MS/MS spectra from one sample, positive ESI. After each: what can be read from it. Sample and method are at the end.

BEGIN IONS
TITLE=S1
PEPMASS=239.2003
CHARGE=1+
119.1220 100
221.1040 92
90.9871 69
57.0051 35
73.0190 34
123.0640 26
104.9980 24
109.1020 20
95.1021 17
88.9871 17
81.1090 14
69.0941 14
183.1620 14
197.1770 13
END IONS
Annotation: No confident formula. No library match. Observed at 856 s.

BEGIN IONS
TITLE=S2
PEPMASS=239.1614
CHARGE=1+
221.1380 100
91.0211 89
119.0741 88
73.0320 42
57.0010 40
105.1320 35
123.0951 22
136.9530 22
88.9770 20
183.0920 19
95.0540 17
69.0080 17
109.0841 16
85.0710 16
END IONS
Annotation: No confident formula. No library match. Observed at 858 s.

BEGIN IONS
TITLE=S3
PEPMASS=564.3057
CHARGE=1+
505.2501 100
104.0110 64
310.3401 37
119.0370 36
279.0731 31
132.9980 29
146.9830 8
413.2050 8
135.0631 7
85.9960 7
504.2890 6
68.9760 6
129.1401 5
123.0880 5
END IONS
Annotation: The ion is C28H48NNaO7P+. Another ion of the same compound would help confirm this. Observed at 858 s.

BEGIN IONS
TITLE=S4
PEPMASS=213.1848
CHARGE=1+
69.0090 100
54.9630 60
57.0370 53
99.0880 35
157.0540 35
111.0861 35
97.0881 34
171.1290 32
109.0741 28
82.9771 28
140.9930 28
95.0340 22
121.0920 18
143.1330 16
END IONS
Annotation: Ion formula probably C13H25O2+. This scan alone may not settle the call. Much of the strong signal is not assigned to this ion. Observed at 852 s.

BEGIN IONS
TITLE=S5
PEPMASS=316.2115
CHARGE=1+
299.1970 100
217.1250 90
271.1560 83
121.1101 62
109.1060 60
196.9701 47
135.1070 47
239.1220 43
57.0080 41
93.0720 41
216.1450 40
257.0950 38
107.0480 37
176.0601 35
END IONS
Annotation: Ion formula probably C16H30NO5+. This scan alone may not settle the call. Much of the strong signal is not assigned to this ion. Observed at 858 s.

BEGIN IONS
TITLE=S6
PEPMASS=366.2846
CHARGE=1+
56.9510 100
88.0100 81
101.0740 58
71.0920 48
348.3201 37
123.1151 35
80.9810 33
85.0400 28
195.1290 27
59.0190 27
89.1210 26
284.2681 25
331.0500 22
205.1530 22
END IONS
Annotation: No confident formula. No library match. Observed at 856 s.

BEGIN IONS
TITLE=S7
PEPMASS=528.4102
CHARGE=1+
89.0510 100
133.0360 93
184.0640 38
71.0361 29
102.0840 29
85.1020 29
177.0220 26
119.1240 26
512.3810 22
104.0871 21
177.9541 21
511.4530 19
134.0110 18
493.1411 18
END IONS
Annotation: The ion is C26H58NO9+. This scan alone may not settle the call. Much of the strong signal is not assigned to this ion. Observed at 855 s.

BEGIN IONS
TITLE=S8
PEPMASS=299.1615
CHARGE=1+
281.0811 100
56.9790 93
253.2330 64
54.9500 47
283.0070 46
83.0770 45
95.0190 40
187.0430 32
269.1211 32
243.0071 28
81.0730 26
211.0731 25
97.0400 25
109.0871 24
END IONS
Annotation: No confident formula. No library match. Observed at 859 s.

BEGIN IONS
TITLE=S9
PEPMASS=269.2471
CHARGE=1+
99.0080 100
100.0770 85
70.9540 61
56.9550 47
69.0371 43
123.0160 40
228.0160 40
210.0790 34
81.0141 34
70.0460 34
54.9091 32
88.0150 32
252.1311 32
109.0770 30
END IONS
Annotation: Ion formula probably C17H33O2+. This scan alone may not settle the call. Much of the strong signal is not assigned to this ion. Observed at 856 s.

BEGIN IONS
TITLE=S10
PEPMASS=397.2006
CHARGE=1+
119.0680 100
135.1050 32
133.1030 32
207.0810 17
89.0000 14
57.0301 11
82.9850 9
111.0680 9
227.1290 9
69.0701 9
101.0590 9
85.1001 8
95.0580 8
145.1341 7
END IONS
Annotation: The ion is C24H29O5+. This scan alone may not settle the call. Much of the strong signal is not assigned to this ion. Observed at 855 s.

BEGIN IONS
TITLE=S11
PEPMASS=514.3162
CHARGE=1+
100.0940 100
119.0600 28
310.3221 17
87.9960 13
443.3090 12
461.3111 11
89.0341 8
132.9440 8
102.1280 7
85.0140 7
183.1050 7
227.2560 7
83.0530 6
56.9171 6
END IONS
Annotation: No confident formula. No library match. Observed at 857 s.

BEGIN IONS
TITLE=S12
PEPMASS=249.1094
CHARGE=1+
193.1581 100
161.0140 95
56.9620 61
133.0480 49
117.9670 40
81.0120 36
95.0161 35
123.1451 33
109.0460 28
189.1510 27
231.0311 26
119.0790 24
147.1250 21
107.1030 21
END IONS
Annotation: Ion formula probably C12H18NaO4+. Another ion of the same compound would help confirm this. Much of the strong signal is not assigned to this ion. Observed at 855 s.

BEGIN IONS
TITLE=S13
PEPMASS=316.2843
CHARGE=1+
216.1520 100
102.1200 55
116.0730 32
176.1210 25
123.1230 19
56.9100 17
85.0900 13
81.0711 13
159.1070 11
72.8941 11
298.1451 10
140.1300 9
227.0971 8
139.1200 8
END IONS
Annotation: Ion formula probably C18H38NO3+. Much of the strong signal is not assigned to this ion. Observed at 857 s.

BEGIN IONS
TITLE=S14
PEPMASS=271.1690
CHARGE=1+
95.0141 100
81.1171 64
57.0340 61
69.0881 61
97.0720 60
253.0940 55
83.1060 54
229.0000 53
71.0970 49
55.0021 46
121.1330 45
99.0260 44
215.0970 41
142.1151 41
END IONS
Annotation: No confident formula. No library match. Observed at 858 s.

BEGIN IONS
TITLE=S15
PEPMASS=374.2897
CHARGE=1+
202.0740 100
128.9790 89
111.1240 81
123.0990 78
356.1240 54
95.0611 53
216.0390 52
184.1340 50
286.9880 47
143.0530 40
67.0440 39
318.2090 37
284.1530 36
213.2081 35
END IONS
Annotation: No confident formula. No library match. Observed at 858 s.

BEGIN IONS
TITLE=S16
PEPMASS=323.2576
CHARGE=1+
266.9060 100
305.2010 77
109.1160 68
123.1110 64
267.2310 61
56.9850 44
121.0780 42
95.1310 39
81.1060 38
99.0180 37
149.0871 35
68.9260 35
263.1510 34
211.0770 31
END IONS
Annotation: No confident formula. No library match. Observed at 856 s.

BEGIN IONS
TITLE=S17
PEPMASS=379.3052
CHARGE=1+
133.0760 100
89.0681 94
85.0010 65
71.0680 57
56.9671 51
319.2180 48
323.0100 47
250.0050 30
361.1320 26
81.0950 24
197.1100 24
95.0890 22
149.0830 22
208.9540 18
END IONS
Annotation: No confident formula. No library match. Observed at 856 s.

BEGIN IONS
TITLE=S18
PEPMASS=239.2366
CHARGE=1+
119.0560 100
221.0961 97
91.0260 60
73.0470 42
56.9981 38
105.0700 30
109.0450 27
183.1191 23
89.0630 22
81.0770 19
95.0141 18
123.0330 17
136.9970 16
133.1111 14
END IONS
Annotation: No confident formula. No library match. Observed at 856 s.

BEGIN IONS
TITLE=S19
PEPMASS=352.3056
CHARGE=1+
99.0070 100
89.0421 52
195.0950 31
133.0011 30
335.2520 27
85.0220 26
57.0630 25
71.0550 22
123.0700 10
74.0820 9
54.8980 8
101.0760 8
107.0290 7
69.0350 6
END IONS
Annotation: The ion is C18H42NO5+. This scan alone may not settle the call. Observed at 859 s.

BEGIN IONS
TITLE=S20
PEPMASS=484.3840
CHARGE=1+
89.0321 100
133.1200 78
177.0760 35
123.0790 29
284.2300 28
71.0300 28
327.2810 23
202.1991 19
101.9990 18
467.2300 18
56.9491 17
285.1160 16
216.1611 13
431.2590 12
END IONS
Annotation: Ion formula probably C24H54NO8+. This scan alone may not settle the call. Much of the strong signal is not assigned to this ion. Observed at 857 s.

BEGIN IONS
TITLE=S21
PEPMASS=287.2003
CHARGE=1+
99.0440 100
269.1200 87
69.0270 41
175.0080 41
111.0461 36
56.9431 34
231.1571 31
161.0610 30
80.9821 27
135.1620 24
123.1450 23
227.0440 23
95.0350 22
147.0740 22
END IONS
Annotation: Ion formula probably C19H27O2+. Much of the strong signal is not assigned to this ion. Observed at 859 s.

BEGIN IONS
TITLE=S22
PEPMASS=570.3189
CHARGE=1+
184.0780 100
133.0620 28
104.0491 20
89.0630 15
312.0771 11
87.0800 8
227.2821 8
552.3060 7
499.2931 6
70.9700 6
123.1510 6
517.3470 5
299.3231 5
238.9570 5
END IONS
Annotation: Ion formula probably C29H49NO8P+. Observed at 858 s.

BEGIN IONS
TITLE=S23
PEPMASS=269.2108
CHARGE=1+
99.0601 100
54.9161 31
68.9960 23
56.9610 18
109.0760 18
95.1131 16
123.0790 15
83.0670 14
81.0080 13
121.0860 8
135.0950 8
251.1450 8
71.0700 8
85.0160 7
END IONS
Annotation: Ion formula probably C16H29O3+. This scan alone may not settle the call. Much of the strong signal is not assigned to this ion. Observed at 857 s.

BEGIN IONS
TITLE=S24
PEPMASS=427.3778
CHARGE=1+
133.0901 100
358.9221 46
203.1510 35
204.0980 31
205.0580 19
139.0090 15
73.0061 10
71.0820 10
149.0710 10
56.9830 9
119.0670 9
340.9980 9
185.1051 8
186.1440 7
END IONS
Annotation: The ion is C26H51O4+. This scan alone may not settle the call. Much of the strong signal is not assigned to this ion. Observed at 857 s.

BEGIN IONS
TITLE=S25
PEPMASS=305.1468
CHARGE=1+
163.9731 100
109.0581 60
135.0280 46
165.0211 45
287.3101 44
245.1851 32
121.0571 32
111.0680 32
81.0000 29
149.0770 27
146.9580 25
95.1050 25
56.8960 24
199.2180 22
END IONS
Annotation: Ion formula probably C14H22N2NaO4+. Another ion of the same compound would help confirm this. Observed at 855 s.

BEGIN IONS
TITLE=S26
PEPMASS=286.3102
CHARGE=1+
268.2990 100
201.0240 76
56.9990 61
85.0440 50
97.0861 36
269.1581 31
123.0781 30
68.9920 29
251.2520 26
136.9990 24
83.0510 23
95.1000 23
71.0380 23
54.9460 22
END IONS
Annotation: Neutral losses: H2O to 268.2990. Ion formula probably C18H40NO+. Much of the strong signal is not assigned to this ion. Observed at 857 s.

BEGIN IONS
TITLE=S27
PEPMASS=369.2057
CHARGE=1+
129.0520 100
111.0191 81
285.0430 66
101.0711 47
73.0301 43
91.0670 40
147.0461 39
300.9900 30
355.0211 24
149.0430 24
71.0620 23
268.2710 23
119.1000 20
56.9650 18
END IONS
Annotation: No confident formula. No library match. Observed at 858 s.

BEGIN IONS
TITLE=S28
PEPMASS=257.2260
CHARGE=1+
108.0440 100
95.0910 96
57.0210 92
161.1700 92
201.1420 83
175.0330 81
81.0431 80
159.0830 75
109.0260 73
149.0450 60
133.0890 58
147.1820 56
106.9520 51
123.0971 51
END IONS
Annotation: No confident formula. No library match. Observed at 858 s.

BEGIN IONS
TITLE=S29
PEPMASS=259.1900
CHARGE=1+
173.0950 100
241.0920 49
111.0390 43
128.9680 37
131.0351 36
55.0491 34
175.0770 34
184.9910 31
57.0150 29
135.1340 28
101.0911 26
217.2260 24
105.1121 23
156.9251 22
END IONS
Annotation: No confident formula. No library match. Observed at 856 s.

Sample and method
Organism or sample type: Homo sapiens
Mass spectrometer: Orbitrap Eclipse
Material: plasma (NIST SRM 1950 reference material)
Method: MS/MS in quadrupole linear ion trap
Title: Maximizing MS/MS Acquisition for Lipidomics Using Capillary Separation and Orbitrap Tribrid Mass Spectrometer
